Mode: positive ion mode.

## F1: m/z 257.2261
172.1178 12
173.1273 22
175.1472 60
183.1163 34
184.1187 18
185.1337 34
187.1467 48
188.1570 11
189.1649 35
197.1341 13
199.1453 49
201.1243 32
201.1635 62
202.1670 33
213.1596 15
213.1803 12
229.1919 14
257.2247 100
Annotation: Ion formula probably C19H29+. RT 466 s.

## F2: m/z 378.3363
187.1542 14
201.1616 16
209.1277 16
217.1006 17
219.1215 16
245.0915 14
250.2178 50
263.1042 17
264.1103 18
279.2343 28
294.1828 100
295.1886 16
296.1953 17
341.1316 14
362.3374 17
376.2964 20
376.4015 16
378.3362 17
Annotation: Ion formula probably C24H44NO2+. A better scan would help confirm this. Much of the strong signal is not assigned to this ion. RT 468 s.

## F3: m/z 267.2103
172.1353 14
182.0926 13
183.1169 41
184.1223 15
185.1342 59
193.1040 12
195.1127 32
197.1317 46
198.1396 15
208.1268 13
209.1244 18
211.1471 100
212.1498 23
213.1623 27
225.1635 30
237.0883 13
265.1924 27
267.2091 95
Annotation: Ion formula probably C20H27+. RT 471 s.

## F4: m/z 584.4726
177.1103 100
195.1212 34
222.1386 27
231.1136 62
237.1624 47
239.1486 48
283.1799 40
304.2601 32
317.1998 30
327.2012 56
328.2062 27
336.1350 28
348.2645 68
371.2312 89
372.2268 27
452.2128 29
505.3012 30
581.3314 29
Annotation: Ion formula probably C30H66NO9+. RT 481 s.

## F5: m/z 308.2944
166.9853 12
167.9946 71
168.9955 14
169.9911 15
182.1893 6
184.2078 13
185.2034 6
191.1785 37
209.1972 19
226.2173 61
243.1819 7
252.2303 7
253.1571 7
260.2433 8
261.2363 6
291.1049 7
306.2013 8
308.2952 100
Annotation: Ion formula probably C20H38NO+. RT 481 s.

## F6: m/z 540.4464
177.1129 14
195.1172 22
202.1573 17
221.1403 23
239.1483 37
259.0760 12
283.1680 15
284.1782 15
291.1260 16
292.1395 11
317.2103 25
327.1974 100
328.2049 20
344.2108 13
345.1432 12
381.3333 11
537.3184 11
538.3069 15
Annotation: Ion formula probably C28H62NO8+. RT 482 s.

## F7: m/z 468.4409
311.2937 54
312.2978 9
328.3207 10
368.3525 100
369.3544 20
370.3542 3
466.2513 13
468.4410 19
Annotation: [M+H]+ of C29H57NO3; a weak lead is CCCCCCCCCCCCCCCCCC(=O)OCCN1C(C)(C)CC(O)CC1(C)C or something close to it. Likely class: Fatty Acyls. (p = 0.62). RT 483 s.
Possible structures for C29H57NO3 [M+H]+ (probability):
CCCCCCCCCCCCCCCCCC(=O)OCCN1C(C)(C)CC(O)CC1(C)C, p=0.62
none of these, p=0.38
Assigned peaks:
468.4410 C29H58NO3+ (precursor)
368.3525 C23H46NO2+
328.3207 C20H42NO2+
311.2937 C20H39O2+

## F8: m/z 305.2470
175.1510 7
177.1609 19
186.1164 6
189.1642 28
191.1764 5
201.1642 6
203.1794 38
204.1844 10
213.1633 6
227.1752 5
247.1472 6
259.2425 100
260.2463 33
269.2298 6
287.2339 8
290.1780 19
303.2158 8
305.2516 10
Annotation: Ion formula C20H33O2+; adduct and structure open. A better scan would help confirm this. (p = 0.94). RT 485 s.
Possible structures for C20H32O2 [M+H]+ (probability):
8-Abietenic acid, CC(C)C1CCC2=C(CCC3C(C)(C(=O)O)CCCC23C)C1, p=0.11
8(14)-Abietenic acid, CC(C)C1C=C2CCC3C(C)(C(=O)O)CCCC3(C)C2CC1, p=0.09
Dihydroisopimaric acid, CCC1(C)CCC2C(=CCC3C(C)(C(=O)O)CCCC23C)C1, p=0.06
none of these, p=0.74
Assigned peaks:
259.2425 C19H31+ (loss of CH2O2)
203.1794 C15H23+
201.1642 C15H21+
189.1642 C14H21+

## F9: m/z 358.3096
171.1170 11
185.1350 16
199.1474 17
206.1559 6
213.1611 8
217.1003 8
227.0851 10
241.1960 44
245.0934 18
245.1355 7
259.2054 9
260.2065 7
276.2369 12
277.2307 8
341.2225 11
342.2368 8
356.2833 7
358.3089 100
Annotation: Ion formula probably C24H40NO+. RT 488 s.

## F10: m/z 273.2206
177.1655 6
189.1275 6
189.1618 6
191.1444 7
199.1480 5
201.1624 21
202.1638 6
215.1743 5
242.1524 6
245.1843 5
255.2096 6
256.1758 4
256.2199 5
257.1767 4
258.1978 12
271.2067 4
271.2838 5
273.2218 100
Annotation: Ion formula probably C19H29O+. RT 488 s.

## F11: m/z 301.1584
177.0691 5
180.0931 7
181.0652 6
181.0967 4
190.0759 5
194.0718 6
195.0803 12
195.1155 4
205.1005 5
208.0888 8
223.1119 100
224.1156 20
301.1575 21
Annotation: Ion C22H21O+, likely [M+H]+ of C22H20O; structure open. (p = 0.89). RT 490 s.
Assigned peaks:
301.1575 C22H21O+ (precursor)
223.1119 C16H15O+ (loss of C6H6)
205.1005 C16H13+ (loss of C6H8O)
195.0803 C14H11O+
181.0652 C13H9O+
177.0691 C14H9+

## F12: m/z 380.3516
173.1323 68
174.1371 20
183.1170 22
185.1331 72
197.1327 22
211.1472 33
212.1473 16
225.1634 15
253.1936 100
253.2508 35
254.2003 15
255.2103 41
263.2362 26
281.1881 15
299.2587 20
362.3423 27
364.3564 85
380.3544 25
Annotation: Ion formula probably C24H46NO2+. A better scan would help confirm this. RT 491 s.

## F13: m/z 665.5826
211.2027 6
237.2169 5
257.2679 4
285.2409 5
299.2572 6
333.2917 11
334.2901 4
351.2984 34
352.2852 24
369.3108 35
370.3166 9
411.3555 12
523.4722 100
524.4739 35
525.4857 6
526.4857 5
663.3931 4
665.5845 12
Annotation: Ion formula probably C40H77N2O5+. A better scan would help confirm this. (p = 0.90). RT 491 s.
Assigned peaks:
665.5845 C40H77N2O5+ (precursor)
525.4857 C33H65O4+
523.4722 C33H63O4+
369.3108 C21H41N2O3+
352.2852 C21H38NO3+
299.2572 C18H35O3+
285.2409 C17H33O3+

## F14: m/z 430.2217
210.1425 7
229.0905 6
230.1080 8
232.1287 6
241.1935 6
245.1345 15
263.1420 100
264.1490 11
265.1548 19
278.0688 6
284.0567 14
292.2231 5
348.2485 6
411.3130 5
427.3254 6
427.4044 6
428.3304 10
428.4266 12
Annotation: Ion formula probably C24H32NO6+. (p = 0.79). RT 492 s.
Assigned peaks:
263.1420 C19H19O+

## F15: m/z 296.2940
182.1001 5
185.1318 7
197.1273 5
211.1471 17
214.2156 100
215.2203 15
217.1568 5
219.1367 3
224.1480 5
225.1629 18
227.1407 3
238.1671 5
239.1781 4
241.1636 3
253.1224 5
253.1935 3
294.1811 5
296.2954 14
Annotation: Ion C19H38NO+, likely [M+H]+ of C19H37NO; structure open. (p = 0.80). RT 492 s.
Assigned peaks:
296.2954 C19H38NO+ (precursor)
214.2156 C13H28NO+ (loss of C6H10)

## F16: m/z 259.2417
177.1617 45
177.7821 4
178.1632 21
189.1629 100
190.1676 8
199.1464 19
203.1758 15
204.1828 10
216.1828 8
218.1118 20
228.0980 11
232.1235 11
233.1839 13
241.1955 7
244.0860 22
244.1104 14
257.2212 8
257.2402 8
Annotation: Ion formula probably C19H31+. Much of the strong signal is not assigned to this ion. RT 493 s.

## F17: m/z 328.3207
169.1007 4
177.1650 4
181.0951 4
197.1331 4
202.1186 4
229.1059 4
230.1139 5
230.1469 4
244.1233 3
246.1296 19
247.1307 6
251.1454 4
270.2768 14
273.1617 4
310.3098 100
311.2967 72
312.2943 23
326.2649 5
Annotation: Ion formula C20H42NO2+; adduct and structure open. RT 493 s.

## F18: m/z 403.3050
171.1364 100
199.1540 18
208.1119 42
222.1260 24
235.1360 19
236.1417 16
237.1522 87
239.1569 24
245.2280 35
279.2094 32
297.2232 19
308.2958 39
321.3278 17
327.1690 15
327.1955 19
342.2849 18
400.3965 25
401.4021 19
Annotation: Ion formula probably C22H43O6+. A better scan would help confirm this. Much of the strong signal is not assigned to this ion. RT 494 s.

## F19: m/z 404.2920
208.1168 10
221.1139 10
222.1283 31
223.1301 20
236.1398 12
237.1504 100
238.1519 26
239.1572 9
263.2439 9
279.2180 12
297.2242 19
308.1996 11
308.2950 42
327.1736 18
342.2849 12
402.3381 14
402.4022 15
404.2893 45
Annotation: Ion formula probably C26H39NNaO+. Another ion of the same compound would help confirm this. RT 497 s.

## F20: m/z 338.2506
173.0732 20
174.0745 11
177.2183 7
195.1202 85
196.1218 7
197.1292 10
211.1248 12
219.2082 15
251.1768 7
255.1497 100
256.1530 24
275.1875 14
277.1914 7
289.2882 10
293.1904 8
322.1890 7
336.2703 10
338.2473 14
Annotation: Ion formula probably C20H36NOS+. A better scan would help confirm this. Much of the strong signal is not assigned to this ion. RT 499 s.

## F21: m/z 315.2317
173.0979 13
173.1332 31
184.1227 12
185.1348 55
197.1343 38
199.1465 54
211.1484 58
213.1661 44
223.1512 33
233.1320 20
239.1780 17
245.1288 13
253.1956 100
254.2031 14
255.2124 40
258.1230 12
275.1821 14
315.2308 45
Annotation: Ion C21H31O2+, likely [M+H]+ of C21H30O2; structure open. RT 503 s.

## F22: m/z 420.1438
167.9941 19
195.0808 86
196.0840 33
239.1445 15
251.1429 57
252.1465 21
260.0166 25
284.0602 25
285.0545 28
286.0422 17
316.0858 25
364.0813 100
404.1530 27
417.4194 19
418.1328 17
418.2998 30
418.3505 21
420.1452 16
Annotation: Ion formula probably C24H22NO6+. RT 503 s.

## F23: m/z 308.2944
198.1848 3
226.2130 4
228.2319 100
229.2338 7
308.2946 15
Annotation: Ion formula probably C20H38NO+. A better scan would help confirm this. (p = 0.77). RT 505 s.
Assigned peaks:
308.2946 C20H38NO+ (precursor)
228.2319 C14H30NO+ (loss of C6H8)

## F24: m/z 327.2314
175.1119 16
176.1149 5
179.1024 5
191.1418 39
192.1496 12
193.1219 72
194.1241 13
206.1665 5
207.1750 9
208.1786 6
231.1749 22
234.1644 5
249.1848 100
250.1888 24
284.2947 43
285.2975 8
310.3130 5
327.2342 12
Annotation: Ion formula probably C22H31O2+. (p = 0.56). RT 514 s.
Assigned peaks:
327.2342 C22H31O2+ (precursor)
249.1848 C16H25O2+ (loss of C6H6)
231.1749 C16H23O+ (loss of C6H8O)
207.1750 C14H23O+
193.1219 C12H17O2+
175.1119 C12H15O+

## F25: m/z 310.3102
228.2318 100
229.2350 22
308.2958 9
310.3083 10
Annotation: Ion C20H40NO+, likely [M+H]+ of C20H39NO; structure open. A better scan would help confirm this. (p = 0.75). RT 515 s.
Possible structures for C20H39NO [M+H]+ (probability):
N-cyclohexyltetradecanamide, CCCCCCCCCCCCCC(=O)NC1CCCCC1, p=0.28
none of these, p=0.72
Assigned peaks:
310.3083 C20H40NO+ (precursor)
228.2318 C14H30NO+ (loss of C6H10)

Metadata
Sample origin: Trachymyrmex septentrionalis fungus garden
Instrument: maXis
Study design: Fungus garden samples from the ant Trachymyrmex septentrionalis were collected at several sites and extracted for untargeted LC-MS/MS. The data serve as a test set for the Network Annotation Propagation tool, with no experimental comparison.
Extract: dichloromethane/methanol
Material: fungus garden
Method: C18 reversed phase, ESI, maXis Q-TOF
Project: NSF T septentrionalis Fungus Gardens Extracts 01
